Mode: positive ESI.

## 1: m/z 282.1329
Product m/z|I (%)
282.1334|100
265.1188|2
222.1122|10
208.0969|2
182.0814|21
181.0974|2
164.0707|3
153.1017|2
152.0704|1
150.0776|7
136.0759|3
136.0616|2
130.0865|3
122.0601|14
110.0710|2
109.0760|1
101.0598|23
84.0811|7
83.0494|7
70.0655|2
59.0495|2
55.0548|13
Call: Tentative composition C14H20NO5+. This scan alone may not settle the call. Estimated probability 0.71. RT 0.3 min.
Peak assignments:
- 55.0548 C4H7+
- 59.0495 C3H7O+
- 70.0655 C4H8N+
- 83.0494 C5H7O+
- 84.0811 C5H10N+
- 101.0598 C5H9O2+
- 122.0601 C7H8NO+
- 130.0865 C6H12NO2+
- 136.0759 C8H10NO+
- 152.0704 C8H10NO2+
- 164.0707 C9H10NO2+
- 182.0814 C9H12NO3+
- 208.0969 C11H14NO3+ loss of C3H6O2
- 222.1122 C12H16NO3+ loss of C2H4O2
- 282.1334 C14H20NO5+ (precursor)

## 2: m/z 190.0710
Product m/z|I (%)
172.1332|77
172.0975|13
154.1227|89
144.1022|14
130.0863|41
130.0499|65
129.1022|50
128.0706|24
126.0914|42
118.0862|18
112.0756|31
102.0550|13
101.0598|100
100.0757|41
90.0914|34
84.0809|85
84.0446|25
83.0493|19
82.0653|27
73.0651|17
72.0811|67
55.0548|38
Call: Tentatively N-acetyl-dl-glutamic acid, CC(=O)NC(CCC(=O)O)C(=O)O or a related isomer (C7H11NO5, [M+H]+). Estimated probability 0.60. RT 0.4 min.
Structure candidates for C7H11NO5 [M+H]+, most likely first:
- 0.46 N-acetyl-dl-glutamic acid, CC(=O)NC(CCC(=O)O)C(=O)O
- 0.54 none of these
Peak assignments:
- 55.0548 C4H7+
- 72.0811 C4H10N+
- 73.0651 C4H9O+
- 82.0653 C5H8N+
- 83.0493 C5H7O+
- 84.0446 C4H6NO+
- 84.0809 C5H10N+
- 90.0914 C4H12NO+ loss of C3O4
- 100.0757 C5H10NO+ loss of C2H2O4
- 101.0598 C5H9O2+ loss of C2H3NO3
- 102.0550 C4H8NO2+ loss of C3H4O3
- 112.0756 C6H10NO+ loss of CH2O4
- 118.0862 C5H12NO2+ loss of C2O3
- 128.0706 C6H10NO2+ loss of CH2O3
- 130.0499 C5H8NO3+ loss of C2H4O2

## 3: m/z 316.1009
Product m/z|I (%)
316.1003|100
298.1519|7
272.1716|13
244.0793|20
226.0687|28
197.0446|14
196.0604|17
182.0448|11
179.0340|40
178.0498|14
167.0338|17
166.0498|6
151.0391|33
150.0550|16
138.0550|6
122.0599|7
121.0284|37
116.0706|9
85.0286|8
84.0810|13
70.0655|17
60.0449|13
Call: Fragments with one fitting formula: 138.0550 C7H8NO2+, 122.0599 C7H8NO+, 116.0706 C5H10NO2+, 85.0286 C4H5O2+, 84.0810 C5H10N+, 70.0655 C4H8N+, 60.0449 C2H6NO+. Commonly read as 84.0810 (lysine or pipecolate immonium), 70.0655 (proline immonium), though other structures fit. Candidate ion formulas, none certain: C11H19NNaO8+ (92% of fragment height). RT 0.4 min.

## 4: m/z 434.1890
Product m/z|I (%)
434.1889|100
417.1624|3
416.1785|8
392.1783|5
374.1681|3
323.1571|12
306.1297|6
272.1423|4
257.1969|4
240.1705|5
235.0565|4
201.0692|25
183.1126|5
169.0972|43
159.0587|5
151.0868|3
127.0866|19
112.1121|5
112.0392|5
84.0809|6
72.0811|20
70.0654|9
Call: Likely formula C17H31N5O4S2 ([M+H]+, ion C17H32N5O4S2+). Estimated probability 0.87. RT 0.4 min.
Peak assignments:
- 70.0654 C4H8N+
- 72.0811 C4H10N+
- 84.0809 C5H10N+
- 112.0392 C5H6NO2+
- 112.1121 C7H14N+
- 127.0866 C6H11N2O+
- 151.0868 C8H11N2O+
- 159.0587 C6H11N2OS+
- 169.0972 C8H13N2O2+
- 183.1126 C9H15N2O2+
- 235.0565 C8H15N2O2S2+
- 240.1705 C12H22N3O2+
- 257.1969 C12H25N4O2+
- 272.1423 C12H22N3O2S+
- 306.1297 C12H24N3O2S2+
- 323.1571 C12H27N4O2S2+
- 374.1681 C15H28N5O2S2+ loss of C2H4O2
- 392.1783 C15H30N5O3S2+ loss of C2H2O
- 416.1785 C17H30N5O3S2+ loss of H2O
- 417.1624 C17H29N4O4S2+ loss of NH3
- 434.1889 C17H32N5O4S2+ (precursor)

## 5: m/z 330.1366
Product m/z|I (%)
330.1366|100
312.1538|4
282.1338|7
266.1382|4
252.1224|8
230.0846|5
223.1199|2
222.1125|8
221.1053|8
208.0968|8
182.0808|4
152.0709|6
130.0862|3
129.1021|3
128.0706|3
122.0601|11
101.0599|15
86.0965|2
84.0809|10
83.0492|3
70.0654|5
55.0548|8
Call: Losses from the precursor: CH4S to 282.1338. Candidate ion formulas, none certain: C15H24NO5S+ (92% of fragment height). If right, neutral C15H23NO5S, [M+H]+. Assuming C15H24NO5S+: fragments: 282.1338 C14H20NO5+, 266.1382 C14H20NO4+, 252.1224 C13H18NO4+, 230.0846 C10H16NO3S+, 222.1125 C12H16NO3+, 208.0968 C11H14NO3+, 182.0808 C9H12NO3+, 152.0709 C8H10NO2+, 130.0862 C6H12NO2+, 128.0706 C6H10NO2+, 122.0601 C7H8NO+, 101.0599 C5H9O2+, 86.0965 C5H12N+, 84.0809 C5H10N+, 83.0492 C5H7O+, 70.0654 C4H8N+, 55.0548 C4H7+. RT 0.4 min.

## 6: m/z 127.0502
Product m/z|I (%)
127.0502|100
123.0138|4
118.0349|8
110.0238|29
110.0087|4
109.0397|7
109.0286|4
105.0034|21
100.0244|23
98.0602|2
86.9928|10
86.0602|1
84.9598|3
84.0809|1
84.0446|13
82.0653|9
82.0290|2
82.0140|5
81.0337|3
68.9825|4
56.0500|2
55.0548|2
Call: The ion is C5H7N2O2+. This scan alone may not settle the call. RT 0.4 min.

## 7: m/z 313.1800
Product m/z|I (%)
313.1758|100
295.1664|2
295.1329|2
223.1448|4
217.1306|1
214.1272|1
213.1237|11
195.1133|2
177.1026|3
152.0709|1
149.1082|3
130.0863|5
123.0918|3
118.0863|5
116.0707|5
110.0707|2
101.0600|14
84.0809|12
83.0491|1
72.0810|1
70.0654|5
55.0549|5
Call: Fragments with one fitting formula: 123.0918 C7H11N2+, 118.0863 C5H12NO2+, 101.0600 C5H9O2+, 84.0809 C5H10N+, 83.0491 C5H7O+, 72.0810 C4H10N+, 70.0654 C4H8N+, 55.0549 C4H7+. Commonly read as 84.0809 (lysine or pipecolate immonium), 70.0654 (proline immonium), though other structures fit. RT 0.4 min.

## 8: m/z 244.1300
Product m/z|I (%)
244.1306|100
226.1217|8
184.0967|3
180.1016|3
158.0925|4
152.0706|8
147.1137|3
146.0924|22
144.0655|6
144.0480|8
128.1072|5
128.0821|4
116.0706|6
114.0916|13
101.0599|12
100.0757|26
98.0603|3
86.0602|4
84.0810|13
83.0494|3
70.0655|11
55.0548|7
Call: Tentative composition C10H18N3O4+. This scan alone may not settle the call. Estimated probability 0.71. RT 0.4 min.
Peak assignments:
- 55.0548 C4H7+
- 70.0655 C4H8N+
- 83.0494 C5H7O+
- 84.0810 C5H10N+
- 86.0602 C4H8NO+
- 98.0603 C5H8NO+
- 100.0757 C5H10NO+
- 101.0599 C5H9O2+
- 114.0916 C6H12NO+
- 116.0706 C5H10NO2+
- 128.0821 C5H10N3O+
- 128.1072 C7H14NO+
- 144.0655 C6H10NO3+
- 146.0924 C5H12N3O2+ loss of C5H6O2
- 147.1137 C6H15N2O2+ loss of C4H3NO2
- 152.0706 C8H10NO2+ loss of C2H8N2O2
- 158.0925 C6H12N3O2+ loss of C4H6O2
- 184.0967 C9H14NO3+ loss of CH4N2O
- 244.1306 C10H18N3O4+ (precursor)

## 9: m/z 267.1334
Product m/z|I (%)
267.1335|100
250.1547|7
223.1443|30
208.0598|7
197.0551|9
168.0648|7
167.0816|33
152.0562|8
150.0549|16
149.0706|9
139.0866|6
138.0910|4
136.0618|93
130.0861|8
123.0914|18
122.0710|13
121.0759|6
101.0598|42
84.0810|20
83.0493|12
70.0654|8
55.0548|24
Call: Tentative composition C13H19N2O4+. Another ion of the same compound would help confirm this. Estimated probability 0.82. RT 0.4 min.
Peak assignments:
- 55.0548 C4H7+
- 70.0654 C4H8N+
- 83.0493 C5H7O+
- 84.0810 C5H10N+
- 101.0598 C5H9O2+
- 121.0759 C7H9N2+
- 123.0914 C7H11N2+
- 130.0861 C6H12NO2+
- 139.0866 C7H11N2O+
- 149.0706 C8H9N2O+
- 150.0549 C8H8NO2+
- 167.0816 C8H11N2O2+
- 168.0648 C8H10NO3+ loss of C5H9NO
- 197.0551 C8H9N2O4+ loss of C5H10
- 208.0598 C10H10NO4+ loss of C3H9N
- 223.1443 C12H19N2O2+ loss of CO2
- 267.1335 C13H19N2O4+ (precursor)

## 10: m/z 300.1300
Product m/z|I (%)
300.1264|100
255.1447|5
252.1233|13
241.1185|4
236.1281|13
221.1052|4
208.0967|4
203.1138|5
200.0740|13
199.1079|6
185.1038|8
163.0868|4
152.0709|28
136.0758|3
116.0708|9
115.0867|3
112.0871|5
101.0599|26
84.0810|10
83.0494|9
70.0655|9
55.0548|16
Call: Fragments with one fitting formula: 136.0758 C8H10NO+, 116.0708 C5H10NO2+, 115.0867 C5H11N2O+, 112.0871 C5H10N3+, 101.0599 C5H9O2+, 84.0810 C5H10N+, 83.0494 C5H7O+, 70.0655 C4H8N+, 55.0548 C4H7+. Commonly read as 84.0810 (lysine or pipecolate immonium), 70.0655 (proline immonium), though other structures fit. Candidate ion formulas, none certain: C11H18N5O5+ (71% of fragment height). RT 0.4 min.

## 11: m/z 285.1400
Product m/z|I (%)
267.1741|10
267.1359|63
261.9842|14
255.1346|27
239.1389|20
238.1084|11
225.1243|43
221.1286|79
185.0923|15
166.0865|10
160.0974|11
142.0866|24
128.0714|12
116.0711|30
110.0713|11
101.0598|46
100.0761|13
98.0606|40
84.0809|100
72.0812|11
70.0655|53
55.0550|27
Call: Fragments with one fitting formula: 142.0866 C7H12NO2+, 116.0711 C5H10NO2+, 110.0713 C5H8N3+, 100.0761 C5H10NO+, 98.0606 C5H8NO+, 84.0809 C5H10N+, 72.0812 C4H10N+, 70.0655 C4H8N+. Commonly read as 84.0809 (lysine or pipecolate immonium), 70.0655 (proline immonium), though other structures fit. RT 0.4 min.

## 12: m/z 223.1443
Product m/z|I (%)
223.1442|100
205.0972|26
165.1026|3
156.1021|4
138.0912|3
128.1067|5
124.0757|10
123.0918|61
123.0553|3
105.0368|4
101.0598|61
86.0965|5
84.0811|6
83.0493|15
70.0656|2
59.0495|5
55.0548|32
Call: Tentative composition C12H19N2O2+. This scan alone may not settle the call. Estimated probability 0.88. RT 0.4 min.
Peak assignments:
- 55.0548 C4H7+
- 59.0495 C3H7O+
- 83.0493 C5H7O+
- 84.0811 C5H10N+
- 86.0965 C5H12N+
- 101.0598 C5H9O2+
- 123.0553 C6H7N2O+
- 123.0918 C7H11N2+
- 124.0757 C7H10NO+ loss of C5H9NO
- 128.1067 C7H14NO+ loss of C5H5NO
- 138.0912 C8H12NO+ loss of C4H7NO
- 156.1021 C8H14NO2+ loss of C4H5N
- 165.1026 C9H13N2O+ loss of C3H6O
- 223.1442 C12H19N2O2+ (precursor)

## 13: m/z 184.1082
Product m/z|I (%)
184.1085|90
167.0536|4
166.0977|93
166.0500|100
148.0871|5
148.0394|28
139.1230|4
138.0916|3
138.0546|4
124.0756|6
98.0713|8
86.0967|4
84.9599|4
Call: Likely formula C8H13N3O2 ([M+H]+, ion C8H14N3O2+). RT 0.5 min.

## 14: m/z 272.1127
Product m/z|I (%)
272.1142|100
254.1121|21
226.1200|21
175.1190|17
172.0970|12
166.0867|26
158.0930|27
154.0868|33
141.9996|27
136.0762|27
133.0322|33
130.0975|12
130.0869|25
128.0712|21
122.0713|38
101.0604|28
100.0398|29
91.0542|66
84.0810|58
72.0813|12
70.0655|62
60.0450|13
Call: Tentative composition C12H18NO6+. Another ion of the same compound would help confirm this. Estimated probability 0.85. RT 0.5 min.
Peak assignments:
- 60.0450 C2H6NO+
- 70.0655 C4H8N+
- 72.0813 C4H10N+
- 84.0810 C5H10N+
- 91.0542 C7H7+
- 100.0398 C4H6NO2+
- 101.0604 C5H9O2+
- 128.0712 C6H10NO2+
- 130.0869 C6H12NO2+
- 136.0762 C8H10NO+
- 154.0868 C8H12NO2+
- 166.0867 C9H12NO2+
- 172.0970 C8H14NO3+
- 272.1142 C12H18NO6+ (precursor)

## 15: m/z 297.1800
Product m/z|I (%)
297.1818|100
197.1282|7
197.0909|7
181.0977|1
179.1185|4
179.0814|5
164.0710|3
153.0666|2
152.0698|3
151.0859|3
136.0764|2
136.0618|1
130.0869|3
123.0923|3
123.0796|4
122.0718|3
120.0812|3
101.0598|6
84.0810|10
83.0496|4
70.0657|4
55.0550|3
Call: Tentative composition C15H25N2O4+. The call may need more than this one scan. Estimated probability 0.71. RT 0.5 min.
Peak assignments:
- 55.0550 C4H7+
- 70.0657 C4H8N+
- 83.0496 C5H7O+
- 84.0810 C5H10N+
- 101.0598 C5H9O2+
- 120.0812 C8H10N+
- 122.0718 C8H10O+•
- 123.0796 C8H11O+
- 123.0923 C7H11N2+
- 130.0869 C6H12NO2+
- 136.0764 C8H10NO+
- 151.0859 C8H11N2O+
- 152.0698 C8H10NO2+
- 153.0666 C7H9N2O2+
- 164.0710 C9H10NO2+
- 179.0814 C9H11N2O2+
- 179.1185 C10H15N2O+
- 181.0977 C9H13N2O2+
- 197.1282 C10H17N2O2+
- 297.1818 C15H25N2O4+ (precursor)

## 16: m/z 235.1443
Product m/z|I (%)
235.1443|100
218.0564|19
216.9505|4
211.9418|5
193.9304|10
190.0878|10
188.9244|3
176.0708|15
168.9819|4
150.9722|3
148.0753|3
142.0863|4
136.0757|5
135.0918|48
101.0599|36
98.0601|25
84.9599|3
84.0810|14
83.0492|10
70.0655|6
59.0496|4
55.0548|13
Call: Tentative composition C13H19N2O2+. Another ion of the same compound would help confirm this. Estimated probability 0.76. RT 0.5 min.
Peak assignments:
- 55.0548 C4H7+
- 59.0496 C3H7O+
- 70.0655 C4H8N+
- 83.0492 C5H7O+
- 84.0810 C5H10N+
- 98.0601 C5H8NO+
- 101.0599 C5H9O2+
- 135.0918 C8H11N2+
- 136.0757 C8H10NO+ loss of C5H9NO
- 142.0863 C7H12NO2+ loss of C6H7N
- 148.0753 C9H10NO+ loss of C4H9NO
- 176.0708 C10H10NO2+ loss of C3H9N
- 235.1443 C13H19N2O2+ (precursor)

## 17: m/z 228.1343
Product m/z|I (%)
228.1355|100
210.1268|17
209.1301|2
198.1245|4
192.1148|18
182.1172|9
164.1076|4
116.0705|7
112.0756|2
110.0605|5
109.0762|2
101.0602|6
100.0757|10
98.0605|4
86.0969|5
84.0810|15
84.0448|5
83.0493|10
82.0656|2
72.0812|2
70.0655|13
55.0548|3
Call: The ion is C10H18N3O3+. Another ion of the same compound would help confirm this. Estimated probability 0.98. RT 0.5 min.
Peak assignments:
- 55.0548 C4H7+
- 70.0655 C4H8N+
- 72.0812 C4H10N+
- 82.0656 C5H8N+
- 83.0493 C5H7O+
- 84.0448 C4H6NO+
- 84.0810 C5H10N+
- 86.0969 C5H12N+
- 98.0605 C5H8NO+
- 100.0757 C5H10NO+
- 101.0602 C5H9O2+
- 109.0762 C6H9N2+
- 110.0605 C6H8NO+
- 112.0756 C6H10NO+
- 116.0705 C5H10NO2+
- 198.1245 C9H16N3O2+ loss of CH2O
- 228.1355 C10H18N3O3+ (precursor)

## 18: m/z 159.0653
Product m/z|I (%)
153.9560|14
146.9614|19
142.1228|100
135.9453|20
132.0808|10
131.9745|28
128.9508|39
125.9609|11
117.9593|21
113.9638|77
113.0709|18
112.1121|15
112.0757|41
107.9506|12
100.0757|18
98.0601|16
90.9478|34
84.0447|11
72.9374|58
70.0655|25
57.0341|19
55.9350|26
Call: Fragments with one fitting formula: 113.0709 C5H9N2O+, 98.0601 C5H8NO+, 84.0447 C4H6NO+, 57.0341 C3H5O+. RT 0.5 min.

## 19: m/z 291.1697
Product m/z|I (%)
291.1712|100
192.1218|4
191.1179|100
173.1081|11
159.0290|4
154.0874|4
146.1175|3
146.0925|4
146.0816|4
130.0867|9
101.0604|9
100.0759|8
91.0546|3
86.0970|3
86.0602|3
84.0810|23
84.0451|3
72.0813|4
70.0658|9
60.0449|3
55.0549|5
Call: Tentative composition C16H23N2O3+. Estimated probability 0.65. RT 0.5 min.
Peak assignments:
- 55.0549 C4H7+
- 70.0658 C4H8N+
- 84.0810 C5H10N+
- 100.0759 C5H10NO+
- 101.0604 C5H9O2+
- 130.0867 C6H12NO2+
- 173.1081 C11H13N2+
- 191.1179 C11H15N2O+
- 291.1712 C16H23N2O3+ (precursor)

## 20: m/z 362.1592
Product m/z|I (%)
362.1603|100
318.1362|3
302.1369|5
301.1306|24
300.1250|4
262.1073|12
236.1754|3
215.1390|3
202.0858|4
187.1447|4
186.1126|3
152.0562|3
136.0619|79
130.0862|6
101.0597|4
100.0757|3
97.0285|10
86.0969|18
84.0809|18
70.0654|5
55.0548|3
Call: Fragments with one fitting formula: 136.0619 C5H6N5+, 130.0862 C6H12NO2+, 101.0597 C5H9O2+, 97.0285 C5H5O2+, 86.0969 C5H12N+, 84.0809 C5H10N+, 70.0654 C4H8N+. Commonly read as 136.0619 (protonated adenine), 86.0969 (leucine or isoleucine immonium), 84.0809 (lysine or pipecolate immonium), though other structures fit. RT 0.5 min.

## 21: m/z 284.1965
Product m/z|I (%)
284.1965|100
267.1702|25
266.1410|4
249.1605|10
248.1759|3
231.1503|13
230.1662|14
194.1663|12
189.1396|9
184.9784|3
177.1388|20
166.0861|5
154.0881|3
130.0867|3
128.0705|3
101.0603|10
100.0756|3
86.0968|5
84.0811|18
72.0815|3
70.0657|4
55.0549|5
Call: Tentative composition C14H26N3O3+. This scan alone may not settle the call. Estimated probability 0.75. RT 0.5 min.
Peak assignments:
- 55.0549 C4H7+
- 70.0657 C4H8N+
- 72.0815 C4H10N+
- 84.0811 C5H10N+
- 86.0968 C5H12N+
- 100.0756 C5H10NO+
- 101.0603 C5H9O2+
- 128.0705 C6H10NO2+
- 130.0867 C6H12NO2+
- 166.0861 C9H12NO2+
- 177.1388 C11H17N2+
- 189.1396 C12H17N2+ loss of C2H9NO3
- 194.1663 C11H20N3+ loss of C3H6O3
- 230.1662 C14H20N3+ loss of 3 H2O
- 231.1503 C14H19N2O+ loss of 2 H2O + NH3
- 248.1759 C14H22N3O+ loss of 2 H2O
- 249.1605 C14H21N2O2+ loss of H2O + NH3
- 267.1702 C14H23N2O3+ loss of NH3
- 284.1965 C14H26N3O3+ (precursor)

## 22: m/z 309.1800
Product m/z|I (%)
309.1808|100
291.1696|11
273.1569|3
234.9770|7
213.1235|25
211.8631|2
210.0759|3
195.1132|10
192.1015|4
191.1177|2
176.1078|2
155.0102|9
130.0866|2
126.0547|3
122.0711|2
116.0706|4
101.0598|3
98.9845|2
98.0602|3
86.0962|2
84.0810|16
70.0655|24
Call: Tentative composition C16H25N2O4+. This scan alone may not settle the call. Estimated probability 0.85. RT 0.6 min.
Peak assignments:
- 70.0655 C4H8N+
- 84.0810 C5H10N+
- 86.0962 C5H12N+
- 98.0602 C5H8NO+
- 101.0598 C5H9O2+
- 116.0706 C5H10NO2+
- 126.0547 C6H8NO2+
- 130.0866 C6H12NO2+
- 176.1078 C11H14NO+
- 191.1177 C11H15N2O+
- 192.1015 C11H14NO2+
- 195.1132 C10H15N2O2+
- 210.0759 C10H12NO4+ loss of C6H13N
- 213.1235 C10H17N2O3+ loss of C6H8O
- 291.1696 C16H23N2O3+ loss of H2O
- 309.1808 C16H25N2O4+ (precursor)

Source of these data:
Organism or sample type: Rattus norvegicus
Instrument: Q Exactive
Preparation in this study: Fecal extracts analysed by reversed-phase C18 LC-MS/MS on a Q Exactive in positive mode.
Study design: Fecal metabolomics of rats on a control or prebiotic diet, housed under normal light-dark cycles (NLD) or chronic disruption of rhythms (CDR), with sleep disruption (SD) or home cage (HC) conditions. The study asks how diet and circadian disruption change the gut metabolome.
This injection: treatment: control diet; material: feces
Title: ONR Primary - Rat - fecal
